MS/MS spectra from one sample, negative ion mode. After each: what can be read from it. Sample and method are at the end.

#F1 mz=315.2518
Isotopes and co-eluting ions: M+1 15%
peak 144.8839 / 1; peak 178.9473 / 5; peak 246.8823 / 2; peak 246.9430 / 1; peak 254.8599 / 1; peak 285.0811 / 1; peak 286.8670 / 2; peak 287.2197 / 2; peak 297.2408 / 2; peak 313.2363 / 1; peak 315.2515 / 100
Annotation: Composition C18H35O4-; not identified further. This scan alone may not settle the call. Retention time: 22.8 min. Energy setting: 25.

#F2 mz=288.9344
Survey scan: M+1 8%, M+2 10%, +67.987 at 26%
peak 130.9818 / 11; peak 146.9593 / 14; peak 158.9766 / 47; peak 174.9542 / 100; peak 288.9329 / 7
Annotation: Likely inorganic or metal-containing ion. (p = 0.80). Retention time: 22.8 min. Energy setting: 25.

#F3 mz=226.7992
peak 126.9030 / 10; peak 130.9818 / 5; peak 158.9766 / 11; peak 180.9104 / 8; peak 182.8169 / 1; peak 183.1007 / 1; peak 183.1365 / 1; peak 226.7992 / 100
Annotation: Likely inorganic or metal-containing ion. (p = 0.80) The spectrum may be mixed. Retention time: 22.8 min. Energy setting: 25.

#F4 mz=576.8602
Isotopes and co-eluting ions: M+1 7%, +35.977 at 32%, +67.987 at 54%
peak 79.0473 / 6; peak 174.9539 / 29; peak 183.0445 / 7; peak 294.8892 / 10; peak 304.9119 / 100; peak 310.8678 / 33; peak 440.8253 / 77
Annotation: Likely inorganic or metal-containing ion. (p = 0.80). Retention time: 22.8 min. Energy setting: 25.

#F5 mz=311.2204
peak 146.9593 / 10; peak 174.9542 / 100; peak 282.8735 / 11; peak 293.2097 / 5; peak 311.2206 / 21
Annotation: Ion formula probably C18H31O4-. This spectrum alone may not be enough to confirm it. Some main peaks are unassigned, so the spectrum may be mixed. The spectrum may be mixed. Retention time: 22.8 min. Energy setting: 25.

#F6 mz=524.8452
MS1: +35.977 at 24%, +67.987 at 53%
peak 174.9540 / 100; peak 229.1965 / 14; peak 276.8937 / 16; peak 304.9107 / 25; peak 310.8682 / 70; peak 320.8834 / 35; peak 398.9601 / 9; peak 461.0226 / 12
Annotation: Likely inorganic or metal-containing ion. (p = 0.80). Retention time: 22.8 min. Energy setting: 25.

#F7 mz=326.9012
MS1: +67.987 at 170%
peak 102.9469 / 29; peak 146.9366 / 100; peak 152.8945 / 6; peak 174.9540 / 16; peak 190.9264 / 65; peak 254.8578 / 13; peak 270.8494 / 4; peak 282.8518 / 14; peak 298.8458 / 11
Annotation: Likely inorganic or metal-containing ion. (p = 0.80). Retention time: 22.8 min. Energy setting: 25.

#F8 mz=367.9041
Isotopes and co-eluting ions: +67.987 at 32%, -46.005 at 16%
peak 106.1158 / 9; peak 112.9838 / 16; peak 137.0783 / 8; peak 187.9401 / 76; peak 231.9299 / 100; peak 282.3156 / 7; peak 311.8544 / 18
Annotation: Likely inorganic or metal-containing ion. (p = 0.80). Retention time: 22.8 min. Energy setting: 25.

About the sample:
Organism: Mus musculus
Instrument: Thermo Q Exactive Plus Orbitrap
Preparation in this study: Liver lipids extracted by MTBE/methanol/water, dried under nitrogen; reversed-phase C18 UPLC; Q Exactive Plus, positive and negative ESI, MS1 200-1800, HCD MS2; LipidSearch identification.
Sample: time: 16 weeks; treatment: high-fat diet; genotype: wild type; method: negative mode, reversed phase C18; material: liver
Project: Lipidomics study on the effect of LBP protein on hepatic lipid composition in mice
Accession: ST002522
